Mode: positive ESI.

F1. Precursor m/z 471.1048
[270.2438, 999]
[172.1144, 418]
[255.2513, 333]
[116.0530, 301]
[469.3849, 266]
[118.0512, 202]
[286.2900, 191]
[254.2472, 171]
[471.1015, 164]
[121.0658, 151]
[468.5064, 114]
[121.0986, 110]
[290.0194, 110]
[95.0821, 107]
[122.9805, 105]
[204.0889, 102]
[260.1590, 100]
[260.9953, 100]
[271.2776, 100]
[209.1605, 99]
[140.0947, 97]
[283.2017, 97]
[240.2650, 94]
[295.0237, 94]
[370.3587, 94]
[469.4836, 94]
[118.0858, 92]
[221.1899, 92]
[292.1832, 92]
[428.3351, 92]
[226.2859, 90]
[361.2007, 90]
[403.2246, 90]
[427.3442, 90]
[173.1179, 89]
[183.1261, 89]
By mass alone: 121.0658 C8H9O+, 118.0858 C5H12NO2+. RT = 621 s

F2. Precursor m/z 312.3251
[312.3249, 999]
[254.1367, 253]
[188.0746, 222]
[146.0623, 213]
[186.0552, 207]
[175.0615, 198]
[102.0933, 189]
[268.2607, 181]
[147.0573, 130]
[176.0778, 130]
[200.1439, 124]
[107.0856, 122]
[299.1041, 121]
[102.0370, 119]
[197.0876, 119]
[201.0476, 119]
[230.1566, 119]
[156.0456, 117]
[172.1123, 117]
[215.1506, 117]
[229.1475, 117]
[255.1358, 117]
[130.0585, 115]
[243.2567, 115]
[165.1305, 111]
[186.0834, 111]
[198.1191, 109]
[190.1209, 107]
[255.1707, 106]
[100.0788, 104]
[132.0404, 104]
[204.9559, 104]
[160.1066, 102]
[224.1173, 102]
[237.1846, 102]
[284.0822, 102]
Best ion formula, uncertain: C20H42NO+. This scan alone may not settle the call. Some main peaks are unassigned, so the spectrum may be mixed. RT = 608 s

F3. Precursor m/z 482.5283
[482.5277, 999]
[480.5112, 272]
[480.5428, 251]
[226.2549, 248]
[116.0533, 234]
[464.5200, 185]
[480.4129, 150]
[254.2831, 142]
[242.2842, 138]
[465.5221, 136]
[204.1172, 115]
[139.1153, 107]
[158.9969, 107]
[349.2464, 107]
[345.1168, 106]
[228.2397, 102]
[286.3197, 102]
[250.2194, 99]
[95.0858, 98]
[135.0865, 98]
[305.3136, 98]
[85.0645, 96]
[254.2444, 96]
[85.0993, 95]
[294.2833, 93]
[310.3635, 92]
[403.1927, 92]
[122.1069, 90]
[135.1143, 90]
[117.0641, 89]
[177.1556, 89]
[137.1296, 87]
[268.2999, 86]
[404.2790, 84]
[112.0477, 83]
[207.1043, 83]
Best ion formula, uncertain: C32H68NO+. This scan alone may not settle the call. RT = 604 s

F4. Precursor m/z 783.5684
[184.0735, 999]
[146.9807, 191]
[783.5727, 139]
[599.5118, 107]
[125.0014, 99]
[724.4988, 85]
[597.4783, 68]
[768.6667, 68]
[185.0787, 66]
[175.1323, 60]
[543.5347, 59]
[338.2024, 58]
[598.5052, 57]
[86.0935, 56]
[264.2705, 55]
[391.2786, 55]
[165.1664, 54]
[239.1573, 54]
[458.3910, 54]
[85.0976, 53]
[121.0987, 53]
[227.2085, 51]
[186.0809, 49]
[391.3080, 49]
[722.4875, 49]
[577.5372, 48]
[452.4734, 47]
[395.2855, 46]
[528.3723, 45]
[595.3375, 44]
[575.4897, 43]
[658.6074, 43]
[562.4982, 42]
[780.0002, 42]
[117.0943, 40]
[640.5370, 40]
A weak lead: SM 38:5;O4, C43H79N2O8P, [M+H]+. RT = 613 s.
Fragment ions: 783.5727: C43H80N2O8P+ precursor; 577.5372: C41H69O+; 184.0735: C5H15NO4P+; 175.1323: C9H19O3+

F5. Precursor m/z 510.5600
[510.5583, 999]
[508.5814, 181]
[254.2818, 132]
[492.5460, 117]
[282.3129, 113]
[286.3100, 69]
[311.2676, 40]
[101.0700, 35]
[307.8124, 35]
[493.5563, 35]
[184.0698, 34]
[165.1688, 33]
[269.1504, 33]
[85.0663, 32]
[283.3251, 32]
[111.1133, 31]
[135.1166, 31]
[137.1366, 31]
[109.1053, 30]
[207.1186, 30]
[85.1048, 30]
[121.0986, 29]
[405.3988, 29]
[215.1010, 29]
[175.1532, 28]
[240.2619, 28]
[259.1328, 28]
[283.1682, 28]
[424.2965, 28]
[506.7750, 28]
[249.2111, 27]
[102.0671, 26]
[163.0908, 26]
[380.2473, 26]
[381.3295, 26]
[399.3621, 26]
Best ion formula, uncertain: C34H72NO+. RT = 605 s

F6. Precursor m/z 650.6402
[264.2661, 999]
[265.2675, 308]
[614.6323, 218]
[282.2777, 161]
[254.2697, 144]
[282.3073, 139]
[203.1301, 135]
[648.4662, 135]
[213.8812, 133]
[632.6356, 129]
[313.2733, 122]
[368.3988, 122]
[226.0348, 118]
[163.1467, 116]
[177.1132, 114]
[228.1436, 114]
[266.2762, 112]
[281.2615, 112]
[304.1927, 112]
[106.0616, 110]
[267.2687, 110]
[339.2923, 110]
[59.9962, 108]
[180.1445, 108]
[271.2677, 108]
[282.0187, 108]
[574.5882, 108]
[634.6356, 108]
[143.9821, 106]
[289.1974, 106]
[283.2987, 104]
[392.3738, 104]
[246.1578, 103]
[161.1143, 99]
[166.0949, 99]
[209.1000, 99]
Best ion formula, uncertain: C42H84NO3+. This scan alone may not settle the call. RT = 610 s

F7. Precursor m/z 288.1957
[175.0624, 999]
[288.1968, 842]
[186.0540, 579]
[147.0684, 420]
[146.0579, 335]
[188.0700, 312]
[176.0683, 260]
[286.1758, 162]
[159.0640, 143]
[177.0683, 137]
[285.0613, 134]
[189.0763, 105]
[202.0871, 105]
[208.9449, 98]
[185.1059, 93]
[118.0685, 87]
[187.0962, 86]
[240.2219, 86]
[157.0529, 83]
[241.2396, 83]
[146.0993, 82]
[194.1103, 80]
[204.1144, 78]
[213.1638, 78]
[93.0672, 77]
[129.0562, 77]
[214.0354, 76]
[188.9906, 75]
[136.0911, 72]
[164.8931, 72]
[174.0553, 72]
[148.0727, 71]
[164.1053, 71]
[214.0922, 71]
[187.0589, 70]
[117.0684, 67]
Composition C18H26NO2+; not identified further. RT = 621 s

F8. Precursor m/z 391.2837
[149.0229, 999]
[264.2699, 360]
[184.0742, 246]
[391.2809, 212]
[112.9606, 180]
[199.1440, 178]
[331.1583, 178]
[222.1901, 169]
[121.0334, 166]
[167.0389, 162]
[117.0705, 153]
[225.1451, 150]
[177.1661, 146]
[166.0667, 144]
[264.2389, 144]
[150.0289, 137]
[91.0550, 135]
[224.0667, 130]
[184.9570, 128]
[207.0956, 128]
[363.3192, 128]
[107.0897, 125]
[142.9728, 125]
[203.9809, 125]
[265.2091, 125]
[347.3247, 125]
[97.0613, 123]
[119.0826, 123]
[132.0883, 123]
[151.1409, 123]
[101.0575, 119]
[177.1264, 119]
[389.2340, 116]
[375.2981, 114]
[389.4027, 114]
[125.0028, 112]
Best ion formula, uncertain: C24H39O4+. Some main peaks are unassigned, so the spectrum may be mixed. RT = 602 s

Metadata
Species: Pseudomonas aeruginosa
Instrument: maXis
Strain: PACF09
Treatment: no bicarbonate (control)
Dataset: Bicarbonate and Pseudomonas 3D
